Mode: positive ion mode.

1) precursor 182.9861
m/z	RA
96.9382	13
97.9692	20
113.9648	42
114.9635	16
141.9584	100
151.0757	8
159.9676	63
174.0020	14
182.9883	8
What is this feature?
Reads as inorganic or metal-containing ion. (p = 0.80). It comes off at 0.8 min.

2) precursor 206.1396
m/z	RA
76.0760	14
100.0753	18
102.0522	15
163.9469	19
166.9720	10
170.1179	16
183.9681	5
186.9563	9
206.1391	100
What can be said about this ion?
Best ion formula, uncertain: C9H20NO4+. It comes off at 0.9 min.

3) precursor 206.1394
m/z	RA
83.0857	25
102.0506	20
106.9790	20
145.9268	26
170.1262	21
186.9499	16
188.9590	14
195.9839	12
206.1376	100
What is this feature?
Best ion formula, uncertain: C9H20NO4+. This scan alone may not settle the call. It comes off at 0.9 min.

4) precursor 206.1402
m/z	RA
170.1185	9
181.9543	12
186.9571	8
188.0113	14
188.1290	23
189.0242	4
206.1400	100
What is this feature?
Best ion formula, uncertain: C9H20NO4+. This scan alone may not settle the call. It comes off at 0.9 min.

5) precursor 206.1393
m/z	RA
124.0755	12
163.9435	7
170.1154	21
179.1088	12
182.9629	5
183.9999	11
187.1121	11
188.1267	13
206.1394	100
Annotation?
Likely formula C9H19NO4 ([M+H]+, ion C9H20NO4+). It comes off at 0.9 min.

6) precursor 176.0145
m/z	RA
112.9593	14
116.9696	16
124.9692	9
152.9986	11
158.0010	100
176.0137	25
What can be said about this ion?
Reads as iron adduct ion (FeC5H12O3+). This scan alone may not settle the call. (p = 0.61). It comes off at 1.0 min.

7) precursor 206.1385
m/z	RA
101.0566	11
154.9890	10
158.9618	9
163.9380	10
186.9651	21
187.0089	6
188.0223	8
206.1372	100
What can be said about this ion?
Best ion formula, uncertain: C9H20NO4+. This scan alone may not settle the call. It comes off at 1.1 min.

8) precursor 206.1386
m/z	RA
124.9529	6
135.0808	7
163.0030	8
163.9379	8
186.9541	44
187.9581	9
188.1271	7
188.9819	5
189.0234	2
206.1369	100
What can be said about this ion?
Best ion formula, uncertain: C9H20NO4+. It comes off at 1.2 min.

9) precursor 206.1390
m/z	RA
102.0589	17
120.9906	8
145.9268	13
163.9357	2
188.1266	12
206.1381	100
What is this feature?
Best ion formula, uncertain: C9H20NO4+. It comes off at 1.2 min.

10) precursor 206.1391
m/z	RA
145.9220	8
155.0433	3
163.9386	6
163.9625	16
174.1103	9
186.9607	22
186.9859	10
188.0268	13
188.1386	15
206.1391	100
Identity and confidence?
Best ion formula, uncertain: C9H20NO4+. This scan alone may not settle the call. It comes off at 1.3 min.

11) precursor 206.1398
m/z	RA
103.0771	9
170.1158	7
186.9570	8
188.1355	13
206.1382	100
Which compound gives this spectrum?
Best ion formula, uncertain: C9H20NO4+. This scan alone may not settle the call. It comes off at 1.3 min.

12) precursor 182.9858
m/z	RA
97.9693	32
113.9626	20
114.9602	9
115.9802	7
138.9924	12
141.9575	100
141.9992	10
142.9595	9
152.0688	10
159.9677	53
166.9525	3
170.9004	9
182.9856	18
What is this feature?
Reads as inorganic or metal-containing ion. (p = 0.80). It comes off at 1.4 min.

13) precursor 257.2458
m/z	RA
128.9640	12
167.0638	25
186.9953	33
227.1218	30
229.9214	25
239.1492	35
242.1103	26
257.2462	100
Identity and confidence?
Best ion formula, uncertain: C16H33O2+. This scan alone may not settle the call. Some main peaks are unassigned, so the spectrum may be mixed. It comes off at 1.5 min.

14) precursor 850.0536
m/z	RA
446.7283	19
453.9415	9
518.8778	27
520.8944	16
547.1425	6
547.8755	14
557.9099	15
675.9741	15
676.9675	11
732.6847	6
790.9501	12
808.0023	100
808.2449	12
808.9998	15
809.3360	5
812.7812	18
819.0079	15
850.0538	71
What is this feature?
Neutral losses: CH5N to 819.0079, C3H6 to 808.0023. No formula scored well. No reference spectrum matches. It comes off at 1.6 min.

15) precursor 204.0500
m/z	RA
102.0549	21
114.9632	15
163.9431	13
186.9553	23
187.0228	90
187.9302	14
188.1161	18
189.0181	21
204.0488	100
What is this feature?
[M+H]+ of C8H10FNO2S, probably 4-(2-Aminoethyl)benzenesulfonyl fluoride, NCCc1ccc(S(=O)(=O)F)cc1. This scan alone may not settle the call. (p = 0.85). It comes off at 1.6 min.
Chance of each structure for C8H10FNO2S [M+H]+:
- 4-(2-Aminoethyl)benzenesulfonyl fluoride, NCCc1ccc(S(=O)(=O)F)cc1 (0.85)
- something else (0.15)
Peaks:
- 204.0488 = C8H11FNO2S+ (precursor)
- 187.0228 = C8H8FO2S+ loss of NH3
- 102.0549 = C4H8NO2+ loss of C4H3FS

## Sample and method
Organism: Homo sapiens
Acquired on: maXis
Preparation in this study: Saliva extracted with methanol-water (4:1); reverse-phase C18 LC-MS/MS, positive electrospray ionisation, maXis QTOF; features processed with MZmine2 and GNPS.
Material: saliva
Extract: methanol-water (4:1)
Dentition stage: Mixed
Method: C18 reverse phase, ESI positive, maXis
Clinical group: healthy, caries free
Data set: Children Saliva
MassIVE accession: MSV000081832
